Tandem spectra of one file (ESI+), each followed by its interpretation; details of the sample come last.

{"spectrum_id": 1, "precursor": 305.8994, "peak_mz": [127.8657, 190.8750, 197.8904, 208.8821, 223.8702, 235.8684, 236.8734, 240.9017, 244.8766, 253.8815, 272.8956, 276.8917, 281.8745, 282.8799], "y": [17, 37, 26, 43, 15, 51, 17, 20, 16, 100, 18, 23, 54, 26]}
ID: Reads as inorganic or metal-containing ion. Confidence 0.65. Retention 14.9 min.

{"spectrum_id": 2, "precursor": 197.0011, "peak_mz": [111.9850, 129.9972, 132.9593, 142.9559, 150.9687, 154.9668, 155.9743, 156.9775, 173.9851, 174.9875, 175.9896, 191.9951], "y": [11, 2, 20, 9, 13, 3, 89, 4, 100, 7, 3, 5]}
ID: Reads as inorganic or metal-containing ion. Confidence 0.80. Retention 14.9 min.

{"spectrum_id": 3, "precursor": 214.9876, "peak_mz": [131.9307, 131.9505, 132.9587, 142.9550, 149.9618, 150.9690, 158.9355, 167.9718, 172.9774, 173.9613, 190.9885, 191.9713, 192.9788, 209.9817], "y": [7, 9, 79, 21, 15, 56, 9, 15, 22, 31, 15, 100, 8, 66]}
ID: Reads as inorganic or metal-containing ion. Confidence 0.80. Retention 14.9 min.

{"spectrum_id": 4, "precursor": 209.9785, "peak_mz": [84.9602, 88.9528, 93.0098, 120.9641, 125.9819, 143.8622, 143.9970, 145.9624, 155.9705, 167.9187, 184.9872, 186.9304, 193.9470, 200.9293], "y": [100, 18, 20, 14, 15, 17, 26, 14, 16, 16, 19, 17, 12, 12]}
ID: Reads as inorganic or metal-containing ion. Confidence 0.65. Retention 15.0 min.

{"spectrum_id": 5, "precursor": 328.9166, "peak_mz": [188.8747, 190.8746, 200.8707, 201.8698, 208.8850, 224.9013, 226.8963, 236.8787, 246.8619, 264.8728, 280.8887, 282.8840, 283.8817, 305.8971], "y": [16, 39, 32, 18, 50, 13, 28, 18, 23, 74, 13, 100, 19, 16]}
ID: Reads as inorganic or metal-containing ion. Confidence 0.80. Retention 14.9 min.

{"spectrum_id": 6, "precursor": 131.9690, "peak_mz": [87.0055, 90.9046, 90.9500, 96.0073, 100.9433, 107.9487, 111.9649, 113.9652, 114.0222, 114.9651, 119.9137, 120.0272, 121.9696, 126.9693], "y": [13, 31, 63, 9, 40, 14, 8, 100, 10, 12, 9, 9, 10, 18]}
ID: Reads as inorganic or metal-containing ion. Confidence 0.65. Retention 15.0 min.

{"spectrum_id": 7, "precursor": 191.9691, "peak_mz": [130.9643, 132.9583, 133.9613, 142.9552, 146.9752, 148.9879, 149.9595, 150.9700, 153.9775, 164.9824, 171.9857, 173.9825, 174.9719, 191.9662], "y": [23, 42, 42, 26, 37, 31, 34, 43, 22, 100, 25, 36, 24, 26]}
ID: Reads as inorganic or metal-containing ion. Confidence 0.65. Retention 15.0 min.

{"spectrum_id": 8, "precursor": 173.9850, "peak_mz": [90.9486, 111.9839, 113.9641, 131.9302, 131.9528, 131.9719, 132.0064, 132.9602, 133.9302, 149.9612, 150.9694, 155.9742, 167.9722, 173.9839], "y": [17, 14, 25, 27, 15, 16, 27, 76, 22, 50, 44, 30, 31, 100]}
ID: Reads as inorganic or metal-containing ion. Confidence 0.80. Retention 14.9 min.

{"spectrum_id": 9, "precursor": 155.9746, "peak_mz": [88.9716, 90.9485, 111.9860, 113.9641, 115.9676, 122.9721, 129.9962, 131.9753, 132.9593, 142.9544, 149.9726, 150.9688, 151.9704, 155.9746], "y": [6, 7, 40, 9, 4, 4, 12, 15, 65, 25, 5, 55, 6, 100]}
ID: Reads as inorganic or metal-containing ion. Confidence 0.80. Retention 14.9 min.

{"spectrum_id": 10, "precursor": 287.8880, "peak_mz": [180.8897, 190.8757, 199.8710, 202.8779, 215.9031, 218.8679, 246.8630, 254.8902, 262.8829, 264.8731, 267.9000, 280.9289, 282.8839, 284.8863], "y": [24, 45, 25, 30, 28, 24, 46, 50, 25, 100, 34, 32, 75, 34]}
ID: Reads as inorganic or metal-containing ion. Confidence 0.65. Retention 15.0 min.

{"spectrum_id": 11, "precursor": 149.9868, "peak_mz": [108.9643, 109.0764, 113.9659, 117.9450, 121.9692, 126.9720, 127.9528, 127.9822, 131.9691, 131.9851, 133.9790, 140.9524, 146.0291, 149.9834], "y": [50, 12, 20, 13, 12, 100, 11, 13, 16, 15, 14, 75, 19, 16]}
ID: Reads as inorganic or metal-containing ion. Confidence 0.65. Retention 15.0 min.

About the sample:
Source: Mus musculus
MS platform: maXis
Preparation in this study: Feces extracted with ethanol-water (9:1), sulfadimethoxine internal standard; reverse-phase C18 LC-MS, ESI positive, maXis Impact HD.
Sample metadata: treatment: high-fat diet; time: 11 months; antibiotics: none; health: NASH, obesity, HCC; genotype: wild type; method: reverse phase C18, ESI positive, maXis Impact HD; extract: ethanol-water (9:1); material: feces; strain: C57Bl/6
Data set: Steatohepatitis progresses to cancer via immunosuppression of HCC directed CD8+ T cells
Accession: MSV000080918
